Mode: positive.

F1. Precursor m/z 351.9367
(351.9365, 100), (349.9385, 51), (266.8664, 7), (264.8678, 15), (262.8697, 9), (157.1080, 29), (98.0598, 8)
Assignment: Reads as inorganic or metal-containing ion. Estimated probability 0.65. Elutes at 4.4 min.

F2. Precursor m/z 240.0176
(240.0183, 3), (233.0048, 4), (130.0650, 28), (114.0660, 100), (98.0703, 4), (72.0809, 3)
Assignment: No annotation. Elutes at 4.7 min.

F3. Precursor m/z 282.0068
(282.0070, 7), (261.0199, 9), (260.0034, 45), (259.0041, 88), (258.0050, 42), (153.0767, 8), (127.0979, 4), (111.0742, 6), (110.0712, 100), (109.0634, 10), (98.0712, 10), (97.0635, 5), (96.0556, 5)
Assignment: Not annotated. Elutes at 4.8 min.

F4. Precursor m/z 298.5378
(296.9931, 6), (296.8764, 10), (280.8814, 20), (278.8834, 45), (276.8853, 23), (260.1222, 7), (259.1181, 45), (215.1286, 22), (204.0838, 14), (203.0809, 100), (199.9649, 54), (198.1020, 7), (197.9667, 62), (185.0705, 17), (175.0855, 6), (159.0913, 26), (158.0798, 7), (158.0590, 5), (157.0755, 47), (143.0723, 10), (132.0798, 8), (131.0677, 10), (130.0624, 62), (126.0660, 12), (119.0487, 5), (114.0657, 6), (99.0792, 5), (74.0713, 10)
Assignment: Small ions: 74.0713 C2H8N3+. Elutes at 4.8 min.

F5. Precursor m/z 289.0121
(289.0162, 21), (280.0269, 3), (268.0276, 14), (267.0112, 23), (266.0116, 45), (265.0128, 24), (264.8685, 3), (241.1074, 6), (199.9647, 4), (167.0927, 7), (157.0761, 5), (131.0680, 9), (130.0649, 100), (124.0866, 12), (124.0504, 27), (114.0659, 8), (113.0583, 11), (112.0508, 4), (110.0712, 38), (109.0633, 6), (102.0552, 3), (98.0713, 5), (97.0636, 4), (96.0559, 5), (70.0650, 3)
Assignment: Not annotated. Elutes at 4.9 min.

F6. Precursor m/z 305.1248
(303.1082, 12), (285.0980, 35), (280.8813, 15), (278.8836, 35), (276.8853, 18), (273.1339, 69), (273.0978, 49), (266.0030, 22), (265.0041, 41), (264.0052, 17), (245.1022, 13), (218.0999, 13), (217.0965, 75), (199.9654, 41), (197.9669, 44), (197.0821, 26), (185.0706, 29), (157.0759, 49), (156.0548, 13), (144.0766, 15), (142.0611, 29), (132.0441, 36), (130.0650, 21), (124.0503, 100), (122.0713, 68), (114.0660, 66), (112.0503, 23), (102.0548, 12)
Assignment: Ion formula probably C14H17N4O4+. Estimated probability 0.54. Elutes at 4.9 min.

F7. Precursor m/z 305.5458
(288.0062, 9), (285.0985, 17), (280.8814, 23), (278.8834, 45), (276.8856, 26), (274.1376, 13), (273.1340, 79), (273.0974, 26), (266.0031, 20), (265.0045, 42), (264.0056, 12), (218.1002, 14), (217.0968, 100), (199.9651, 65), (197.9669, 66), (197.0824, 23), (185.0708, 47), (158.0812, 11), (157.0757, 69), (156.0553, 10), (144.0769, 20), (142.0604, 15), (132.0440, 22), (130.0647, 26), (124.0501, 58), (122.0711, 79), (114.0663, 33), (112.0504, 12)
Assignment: Unassigned. Elutes at 4.9 min.

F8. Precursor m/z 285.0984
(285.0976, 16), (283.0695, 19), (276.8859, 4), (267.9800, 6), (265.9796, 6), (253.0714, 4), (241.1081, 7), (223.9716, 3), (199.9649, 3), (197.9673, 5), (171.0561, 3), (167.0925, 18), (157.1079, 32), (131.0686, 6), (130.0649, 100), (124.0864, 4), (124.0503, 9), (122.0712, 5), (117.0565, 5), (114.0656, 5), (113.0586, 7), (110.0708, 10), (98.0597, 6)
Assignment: Small ions: 130.0649 C9H8N+, 124.0503 C5H6N3O+, 122.0712 C6H8N3+, 110.0708 C5H8N3+. Commonly read as 130.0649 (indole methylene), though other structures fit. Elutes at 5.0 min.

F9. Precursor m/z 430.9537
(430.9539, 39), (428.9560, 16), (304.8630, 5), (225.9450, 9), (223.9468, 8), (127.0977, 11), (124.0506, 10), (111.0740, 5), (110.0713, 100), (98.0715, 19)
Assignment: Small ions: 127.0977 C5H11N4+, 124.0506 C5H6N3O+, 110.0713 C5H8N3+, 98.0715 C4H8N3+. Commonly read as 110.0713 (histidine immonium), though other structures fit. Elutes at 5.1 min.

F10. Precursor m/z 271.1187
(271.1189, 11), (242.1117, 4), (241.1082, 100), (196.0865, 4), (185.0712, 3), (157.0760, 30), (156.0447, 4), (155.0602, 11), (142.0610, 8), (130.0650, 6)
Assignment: Tentative formulas, best first: C14H15N4O2+ (92% of fragment height). Mass differences fit CH2O to 241.1082. Small ions: 157.0760 C10H9N2+, 130.0650 C9H8N+. Elutes at 5.1 min.

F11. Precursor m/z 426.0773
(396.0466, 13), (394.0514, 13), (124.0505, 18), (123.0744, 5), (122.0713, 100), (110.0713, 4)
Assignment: Tentative formulas, best first: C13H18N5NaO8P+ (81% of fragment height). Mass differences fit CH4O to 394.0514. Small ions: 124.0505 C5H6N3O+, 122.0713 C6H8N3+. Elutes at 5.2 min.

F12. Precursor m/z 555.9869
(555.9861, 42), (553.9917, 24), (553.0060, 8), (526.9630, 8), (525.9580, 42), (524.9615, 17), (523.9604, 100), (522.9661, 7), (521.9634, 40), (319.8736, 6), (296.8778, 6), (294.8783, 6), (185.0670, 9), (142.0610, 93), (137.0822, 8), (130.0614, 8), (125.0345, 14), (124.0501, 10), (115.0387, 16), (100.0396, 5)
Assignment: Mass differences fit CH4O to 523.9604. Small ions: 142.0610 C5H8N3O2+, 125.0345 C5H5N2O2+, 124.0501 C5H6N3O+, 115.0387 C5H7O3+, 100.0396 C4H6NO2+. Elutes at 5.3 min.

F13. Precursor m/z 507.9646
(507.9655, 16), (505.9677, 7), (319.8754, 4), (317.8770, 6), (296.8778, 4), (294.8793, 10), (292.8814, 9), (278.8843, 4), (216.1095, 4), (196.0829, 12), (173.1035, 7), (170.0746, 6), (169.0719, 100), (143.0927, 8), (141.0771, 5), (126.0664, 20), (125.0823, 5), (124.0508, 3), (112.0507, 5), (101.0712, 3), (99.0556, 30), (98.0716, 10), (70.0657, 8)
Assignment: Reads as inorganic or metal-containing ion. A better scan would help confirm this. Estimated probability 0.78. Elutes at 5.4 min.

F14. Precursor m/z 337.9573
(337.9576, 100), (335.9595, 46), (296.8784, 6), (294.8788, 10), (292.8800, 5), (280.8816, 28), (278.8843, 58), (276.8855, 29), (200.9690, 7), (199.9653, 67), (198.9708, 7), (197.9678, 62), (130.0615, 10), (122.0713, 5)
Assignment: Reads as inorganic or metal-containing ion. Estimated probability 0.80. Elutes at 5.4 min.

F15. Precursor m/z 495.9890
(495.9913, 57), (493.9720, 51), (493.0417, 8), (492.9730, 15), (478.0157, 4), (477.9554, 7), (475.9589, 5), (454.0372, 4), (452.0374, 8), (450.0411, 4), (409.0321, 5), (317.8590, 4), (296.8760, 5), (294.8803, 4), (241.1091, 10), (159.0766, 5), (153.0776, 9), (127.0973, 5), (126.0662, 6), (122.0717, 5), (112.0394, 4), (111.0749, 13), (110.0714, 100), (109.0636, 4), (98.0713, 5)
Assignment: Small ions: 159.0766 C6H11N2O3+, 126.0662 C5H8N3O+, 110.0714 C5H8N3+, 98.0713 C4H8N3+. Commonly read as 110.0714 (histidine immonium), though other structures fit. Elutes at 5.4 min.

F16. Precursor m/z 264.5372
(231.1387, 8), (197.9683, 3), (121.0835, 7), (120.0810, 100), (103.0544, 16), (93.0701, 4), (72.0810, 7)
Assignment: Unassigned. Elutes at 5.4 min.

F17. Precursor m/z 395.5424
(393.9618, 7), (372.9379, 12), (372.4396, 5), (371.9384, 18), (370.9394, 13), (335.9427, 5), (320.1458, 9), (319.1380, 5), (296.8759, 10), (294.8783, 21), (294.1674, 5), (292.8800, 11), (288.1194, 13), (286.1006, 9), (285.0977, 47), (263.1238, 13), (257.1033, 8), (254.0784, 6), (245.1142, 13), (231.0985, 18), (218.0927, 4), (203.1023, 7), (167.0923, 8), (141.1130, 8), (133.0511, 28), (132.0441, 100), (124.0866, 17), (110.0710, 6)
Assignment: Small ions: 141.1130 C6H13N4+, 124.0866 C6H10N3+, 110.0710 C5H8N3+. Elutes at 6.2 min.

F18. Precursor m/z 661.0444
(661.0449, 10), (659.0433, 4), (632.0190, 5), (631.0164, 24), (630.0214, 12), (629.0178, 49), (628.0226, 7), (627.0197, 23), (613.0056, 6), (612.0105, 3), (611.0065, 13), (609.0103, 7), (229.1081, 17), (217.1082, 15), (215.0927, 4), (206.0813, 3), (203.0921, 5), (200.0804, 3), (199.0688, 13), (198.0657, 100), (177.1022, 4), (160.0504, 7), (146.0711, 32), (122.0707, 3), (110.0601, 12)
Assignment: Mass differences fit CH4O to 629.0178. Small ions: 146.0711 C8H8N3+. Elutes at 6.4 min.

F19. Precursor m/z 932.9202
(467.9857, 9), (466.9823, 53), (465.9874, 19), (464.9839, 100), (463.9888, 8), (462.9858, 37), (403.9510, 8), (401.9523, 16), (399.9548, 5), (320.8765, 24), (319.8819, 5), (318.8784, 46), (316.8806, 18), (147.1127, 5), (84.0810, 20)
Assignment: Small ions: 147.1127 C6H15N2O2+, 84.0810 C5H10N+. Commonly read as 84.0810 (lysine or pipecolate immonium), though other structures fit. Elutes at 6.5 min.

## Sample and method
Organism or sample type: Verongula (sponge)
Preparation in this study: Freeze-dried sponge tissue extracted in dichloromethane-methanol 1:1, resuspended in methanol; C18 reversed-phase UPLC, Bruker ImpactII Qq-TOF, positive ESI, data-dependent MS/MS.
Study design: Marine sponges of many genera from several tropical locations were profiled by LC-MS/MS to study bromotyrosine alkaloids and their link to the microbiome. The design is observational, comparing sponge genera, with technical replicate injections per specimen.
Material: frozen sponge tissue
Method: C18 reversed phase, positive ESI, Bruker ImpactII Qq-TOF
Extract: dichloromethane-methanol (1:1)
Data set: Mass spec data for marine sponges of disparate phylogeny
